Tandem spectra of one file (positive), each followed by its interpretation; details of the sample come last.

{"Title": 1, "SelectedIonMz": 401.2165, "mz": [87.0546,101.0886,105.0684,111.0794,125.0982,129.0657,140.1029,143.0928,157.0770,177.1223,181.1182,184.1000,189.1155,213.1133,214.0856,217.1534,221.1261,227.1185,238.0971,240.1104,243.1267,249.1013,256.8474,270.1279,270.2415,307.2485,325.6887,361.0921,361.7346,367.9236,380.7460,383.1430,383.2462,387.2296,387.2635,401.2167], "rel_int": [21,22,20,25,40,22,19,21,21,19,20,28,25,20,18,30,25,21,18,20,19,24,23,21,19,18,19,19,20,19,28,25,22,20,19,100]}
Ion formula probably C20H33O8+. Another ion of the same compound would help confirm this. Some main peaks are unassigned, so the spectrum may be mixed. Observed at 4.3 min.

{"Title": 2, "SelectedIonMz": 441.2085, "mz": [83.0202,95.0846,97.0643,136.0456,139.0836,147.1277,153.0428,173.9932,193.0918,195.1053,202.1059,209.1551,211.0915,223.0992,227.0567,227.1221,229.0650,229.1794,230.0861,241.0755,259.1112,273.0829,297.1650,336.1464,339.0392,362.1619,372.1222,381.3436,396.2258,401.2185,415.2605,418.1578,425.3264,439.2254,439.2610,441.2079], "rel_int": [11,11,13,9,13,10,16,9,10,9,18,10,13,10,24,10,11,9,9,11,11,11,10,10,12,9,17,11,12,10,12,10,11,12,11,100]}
Ion formula probably C20H34NaO9+. Another ion of the same compound would help confirm this. Some main peaks are unassigned, so the spectrum may be mixed. Observed at 4.3 min.

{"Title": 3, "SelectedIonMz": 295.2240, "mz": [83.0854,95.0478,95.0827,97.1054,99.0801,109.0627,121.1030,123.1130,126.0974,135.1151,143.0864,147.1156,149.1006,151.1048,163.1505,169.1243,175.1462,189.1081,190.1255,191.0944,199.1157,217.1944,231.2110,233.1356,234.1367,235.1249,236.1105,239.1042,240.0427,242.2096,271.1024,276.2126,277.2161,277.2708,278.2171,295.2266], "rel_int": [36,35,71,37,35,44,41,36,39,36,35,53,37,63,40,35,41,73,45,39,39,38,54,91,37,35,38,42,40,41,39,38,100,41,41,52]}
Ion formula C18H31O3+; adduct and structure open. This scan alone may not settle the call. Some main peaks are unassigned, so the spectrum may be mixed. Observed at 4.3 min.

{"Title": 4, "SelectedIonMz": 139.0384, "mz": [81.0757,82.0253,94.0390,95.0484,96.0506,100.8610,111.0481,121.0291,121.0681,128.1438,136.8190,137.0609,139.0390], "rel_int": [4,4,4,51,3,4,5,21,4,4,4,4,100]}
Likely formula C7H6O3 ([M+H]+, ion C7H7O3+). Likely class: Benzene and substituted derivatives. Observed at 4.3 min.
Candidates for C7H6O3 [M+H]+, with the chance of each: 4-Hydroxybenzoic acid, O=C(O)c1ccc(O)cc1, p=30%; 3-hydroxybenzoic acid, O=C(O)c1cccc(O)c1, p=5%; other, p=65%
Assigned peaks: 95.0484 C6H7O+ (CO2 lost); 121.0291 C7H5O2+ (H2O lost); 139.0390 precursor

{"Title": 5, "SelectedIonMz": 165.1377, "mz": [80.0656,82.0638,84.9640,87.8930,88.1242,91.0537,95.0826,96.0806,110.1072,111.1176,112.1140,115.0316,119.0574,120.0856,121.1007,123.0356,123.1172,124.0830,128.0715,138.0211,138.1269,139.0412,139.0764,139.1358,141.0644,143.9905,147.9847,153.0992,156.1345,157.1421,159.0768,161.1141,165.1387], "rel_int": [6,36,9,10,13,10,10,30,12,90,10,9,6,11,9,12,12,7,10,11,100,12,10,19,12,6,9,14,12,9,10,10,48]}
Likely formula C10H16N2 ([M+H]+, ion C10H17N2+). This scan alone may not settle the call. Observed at 4.4 min.
Candidates for C10H16N2 [M+H]+, with the chance of each: 2,5-diisocyano-2,4-dimethylhexane, [C-]#[N+]C(C)C(C)CC(C)(C)[N+]#[C-], p=8%; 1-isocyano-4-(isocyanomethyl)heptane, [C-]#[N+]CCCC(CCC)C[N+]#[C-], p=3%; other, p=89%
Assigned peaks: 82.0638 C5H8N+ (C5H9N lost); 91.0537 C7H7+ (C3H10N2 lost); 96.0806 C6H10N+ (C4H7N lost); 111.1176 C8H15+ (C2H2N2 lost); 121.1007 C9H13+ (CH4N2 lost); 123.1172 C9H15+ (CH2N2 lost); 138.1269 C9H16N+ (HCN lost); 165.1387 precursor

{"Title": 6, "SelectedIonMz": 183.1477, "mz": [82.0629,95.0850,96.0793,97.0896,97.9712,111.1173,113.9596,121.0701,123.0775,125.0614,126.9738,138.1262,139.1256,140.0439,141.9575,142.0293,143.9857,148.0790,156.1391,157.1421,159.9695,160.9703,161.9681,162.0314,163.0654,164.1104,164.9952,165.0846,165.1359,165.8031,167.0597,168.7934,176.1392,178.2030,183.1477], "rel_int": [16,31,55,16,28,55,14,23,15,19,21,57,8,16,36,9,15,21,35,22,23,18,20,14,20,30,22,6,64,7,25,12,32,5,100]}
Ion formula probably C10H19N2O+. This scan alone may not settle the call. Observed at 4.4 min.

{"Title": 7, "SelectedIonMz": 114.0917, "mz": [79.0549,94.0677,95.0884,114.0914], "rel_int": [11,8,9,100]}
Ion formula C6H12NO+; adduct and structure open. This scan alone may not settle the call. Observed at 4.4 min.

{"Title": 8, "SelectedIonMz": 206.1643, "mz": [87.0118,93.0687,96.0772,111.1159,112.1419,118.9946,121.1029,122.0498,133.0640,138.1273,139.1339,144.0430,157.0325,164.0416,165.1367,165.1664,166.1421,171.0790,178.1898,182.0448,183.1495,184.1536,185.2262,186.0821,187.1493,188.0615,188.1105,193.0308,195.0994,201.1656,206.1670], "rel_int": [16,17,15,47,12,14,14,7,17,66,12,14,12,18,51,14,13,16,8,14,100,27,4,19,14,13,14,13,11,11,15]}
Ion formula probably C12H20N3+. Another ion of the same compound would help confirm this. Some main peaks are unassigned, so the spectrum may be mixed. Observed at 4.4 min.

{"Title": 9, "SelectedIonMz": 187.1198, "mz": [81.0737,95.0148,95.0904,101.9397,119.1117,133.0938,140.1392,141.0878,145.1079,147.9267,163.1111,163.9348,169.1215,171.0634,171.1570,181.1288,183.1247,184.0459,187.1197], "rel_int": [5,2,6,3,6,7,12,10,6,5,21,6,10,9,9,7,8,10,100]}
Ion formula probably C10H16N2Na+. Another ion of the same compound would help confirm this. Observed at 4.4 min.

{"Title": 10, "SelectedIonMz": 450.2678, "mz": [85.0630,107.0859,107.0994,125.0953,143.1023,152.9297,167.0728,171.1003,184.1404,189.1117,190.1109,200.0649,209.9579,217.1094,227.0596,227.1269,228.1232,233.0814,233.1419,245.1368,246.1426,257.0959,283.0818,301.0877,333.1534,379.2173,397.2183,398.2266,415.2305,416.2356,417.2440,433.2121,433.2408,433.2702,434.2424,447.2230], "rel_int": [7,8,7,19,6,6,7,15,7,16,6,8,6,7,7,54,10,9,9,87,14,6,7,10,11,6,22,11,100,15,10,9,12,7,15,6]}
Ion formula probably C21H40NO9+. Observed at 4.4 min.
Assigned peaks: 107.0859 C8H11+; 125.0953 C8H13O+; 171.1003 C9H15O3+; 189.1117 C9H17O4+; 227.1269 C12H19O4+; 228.1232 C11H18NO4+; 233.0814 C13H13O4+; 245.1368 C12H21O5+; 333.1534 C15H25O8+; 397.2183 C21H33O7+ (2 H2O + NH3 lost); 398.2266 C21H34O7+•; 415.2305 C21H35O8+ (H2O + NH3 lost); 433.2408 C21H37O9+ (NH3 lost)

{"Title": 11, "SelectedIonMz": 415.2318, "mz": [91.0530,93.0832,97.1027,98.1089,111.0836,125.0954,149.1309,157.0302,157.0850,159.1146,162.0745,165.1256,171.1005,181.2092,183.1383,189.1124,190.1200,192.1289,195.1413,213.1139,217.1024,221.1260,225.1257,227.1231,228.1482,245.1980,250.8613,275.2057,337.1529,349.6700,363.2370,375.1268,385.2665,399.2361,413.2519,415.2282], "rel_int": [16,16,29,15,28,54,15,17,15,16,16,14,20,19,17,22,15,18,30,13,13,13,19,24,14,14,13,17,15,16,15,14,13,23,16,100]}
Ion formula probably C21H35O8+. Another ion of the same compound would help confirm this. Observed at 4.5 min.

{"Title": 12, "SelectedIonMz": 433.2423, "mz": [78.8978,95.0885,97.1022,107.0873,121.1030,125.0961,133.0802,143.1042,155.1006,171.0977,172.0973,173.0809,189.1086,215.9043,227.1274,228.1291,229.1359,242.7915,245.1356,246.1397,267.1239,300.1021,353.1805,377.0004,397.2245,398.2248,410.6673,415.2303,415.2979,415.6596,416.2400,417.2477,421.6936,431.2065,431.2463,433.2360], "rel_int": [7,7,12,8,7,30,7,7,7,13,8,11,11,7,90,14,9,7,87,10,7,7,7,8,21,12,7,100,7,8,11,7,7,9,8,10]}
Ion formula probably C21H37O9+. Observed at 4.5 min.
Assigned peaks: 125.0961 C8H13O+; 173.0809 C8H13O4+; 227.1274 C12H19O4+; 353.1805 C15H29O9+ (C6H8 lost); 415.2303 C21H35O8+ (H2O lost); 416.2400 C21H36O8+•

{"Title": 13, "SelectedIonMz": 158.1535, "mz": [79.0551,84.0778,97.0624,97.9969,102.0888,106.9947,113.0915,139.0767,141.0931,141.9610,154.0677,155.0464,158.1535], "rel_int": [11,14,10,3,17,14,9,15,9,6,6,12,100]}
Ion formula probably C9H20NO+. Observed at 4.5 min.

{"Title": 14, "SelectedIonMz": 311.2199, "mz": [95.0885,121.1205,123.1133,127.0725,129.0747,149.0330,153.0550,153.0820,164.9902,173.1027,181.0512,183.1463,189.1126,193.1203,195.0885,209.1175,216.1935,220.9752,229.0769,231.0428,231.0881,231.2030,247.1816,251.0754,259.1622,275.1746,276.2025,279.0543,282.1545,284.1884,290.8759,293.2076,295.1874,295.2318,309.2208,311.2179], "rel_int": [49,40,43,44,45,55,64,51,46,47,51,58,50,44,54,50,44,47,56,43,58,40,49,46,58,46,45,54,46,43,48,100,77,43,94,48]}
Ion formula probably C18H31O4+. This scan alone may not settle the call. Some main peaks are unassigned, so the spectrum may be mixed. Observed at 4.6 min.

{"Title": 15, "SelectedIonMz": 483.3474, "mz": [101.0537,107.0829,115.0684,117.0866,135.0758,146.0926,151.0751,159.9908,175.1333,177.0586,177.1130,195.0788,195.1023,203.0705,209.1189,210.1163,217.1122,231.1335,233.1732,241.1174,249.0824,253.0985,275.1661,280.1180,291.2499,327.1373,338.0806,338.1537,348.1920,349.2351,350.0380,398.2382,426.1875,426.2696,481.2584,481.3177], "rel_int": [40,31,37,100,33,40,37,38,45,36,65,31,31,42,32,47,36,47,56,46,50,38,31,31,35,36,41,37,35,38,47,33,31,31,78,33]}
Ion formula probably C24H51O9+. This scan alone may not settle the call. Some main peaks are unassigned, so the spectrum may be mixed. Observed at 4.6 min.

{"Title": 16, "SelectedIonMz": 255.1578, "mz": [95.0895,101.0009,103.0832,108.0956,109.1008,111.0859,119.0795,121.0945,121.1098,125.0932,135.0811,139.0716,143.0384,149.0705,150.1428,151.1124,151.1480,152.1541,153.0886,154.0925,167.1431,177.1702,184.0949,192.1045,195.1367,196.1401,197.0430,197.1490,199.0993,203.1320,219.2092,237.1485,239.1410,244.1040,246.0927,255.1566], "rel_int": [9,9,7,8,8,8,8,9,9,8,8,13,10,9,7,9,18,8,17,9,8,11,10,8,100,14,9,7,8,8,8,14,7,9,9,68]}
Ion formula probably C14H23O4+. Observed at 4.6 min.
Assigned peaks: 109.1008 C8H13+; 135.0811 C9H11O+; 151.1124 C10H15O+; 151.1480 C11H19+; 167.1431 C11H19O+ (C3H4O3 lost); 195.1367 C12H19O2+ (C2H4O2 lost); 237.1485 C14H21O3+ (H2O lost); 255.1566 precursor

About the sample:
Sample origin: Homo sapiens
Instrument: maXis
Extract: ethanol-water (1:1)
Method: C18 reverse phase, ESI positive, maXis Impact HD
Material: skin swab, middle finger
Clinical group: healthy
Project: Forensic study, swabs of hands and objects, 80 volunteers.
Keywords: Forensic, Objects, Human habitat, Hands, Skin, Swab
